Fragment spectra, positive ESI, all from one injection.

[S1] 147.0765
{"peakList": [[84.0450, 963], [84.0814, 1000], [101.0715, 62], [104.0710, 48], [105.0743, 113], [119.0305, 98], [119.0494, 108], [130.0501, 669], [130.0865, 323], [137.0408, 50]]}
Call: Ion formula C5H11N2O3+; adduct and structure open. Class: Carboxylic acids and derivatives. (p = 1.00). tR 0.3 min.

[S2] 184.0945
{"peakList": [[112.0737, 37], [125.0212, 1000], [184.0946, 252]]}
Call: [M+Na]+ of C7H15NO3; best candidate, uncertain: Carnitine, C[N+](C)(C)CC(O)CC(=O)O. (p = 0.62). tR 0.3 min.
Candidates for C7H16NO3 [M+Na]+, with the chance of each: Carnitine, C[N+](C)(C)CC(O)CC(=O)O: 0.62 | something else: 0.38

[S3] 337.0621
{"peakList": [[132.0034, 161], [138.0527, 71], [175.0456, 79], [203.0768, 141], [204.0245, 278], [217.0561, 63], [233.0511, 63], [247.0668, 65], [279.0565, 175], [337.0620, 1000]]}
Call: Ranked ion formulas (unconfirmed): C16H14N2NaO3S+, score 0.08. tR 0.3 min.

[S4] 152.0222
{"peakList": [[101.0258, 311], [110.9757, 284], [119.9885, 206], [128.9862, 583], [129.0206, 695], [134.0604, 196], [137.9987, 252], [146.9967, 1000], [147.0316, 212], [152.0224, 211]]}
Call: Not annotated. tR 0.3 min.

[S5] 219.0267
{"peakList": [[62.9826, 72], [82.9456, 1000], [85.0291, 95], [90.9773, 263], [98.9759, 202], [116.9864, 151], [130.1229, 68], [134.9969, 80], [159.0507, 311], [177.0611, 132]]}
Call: Low-mass fragments fit 85.0291 C4H5O2+. tR 0.3 min.

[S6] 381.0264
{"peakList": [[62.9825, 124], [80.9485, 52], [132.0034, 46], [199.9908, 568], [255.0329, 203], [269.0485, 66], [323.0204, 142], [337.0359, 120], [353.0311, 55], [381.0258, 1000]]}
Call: Best ion formula, uncertain: C14H10ClF4N2O4+. tR 0.3 min.

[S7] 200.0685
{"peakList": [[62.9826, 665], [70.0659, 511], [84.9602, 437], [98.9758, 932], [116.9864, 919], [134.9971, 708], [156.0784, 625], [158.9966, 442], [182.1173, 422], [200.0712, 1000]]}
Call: Ion formula C7H15KNO3+; adduct and structure open. This ion alone may not settle the call. tR 0.3 min.

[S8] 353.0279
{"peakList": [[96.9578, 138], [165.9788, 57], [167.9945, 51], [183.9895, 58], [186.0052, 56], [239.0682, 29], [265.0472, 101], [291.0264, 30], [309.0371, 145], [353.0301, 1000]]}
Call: Reads as calcium adduct ion (CaC10H14N2O8Na+). (p = 0.81). tR 0.4 min.

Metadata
Source: Homo sapiens
MS platform: Q Exactive
Study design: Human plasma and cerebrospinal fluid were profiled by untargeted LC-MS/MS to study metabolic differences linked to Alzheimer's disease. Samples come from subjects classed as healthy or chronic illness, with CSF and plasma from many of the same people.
Extract: methanol-water (4:1)
Material: blood plasma
Clinical group: healthy
Method: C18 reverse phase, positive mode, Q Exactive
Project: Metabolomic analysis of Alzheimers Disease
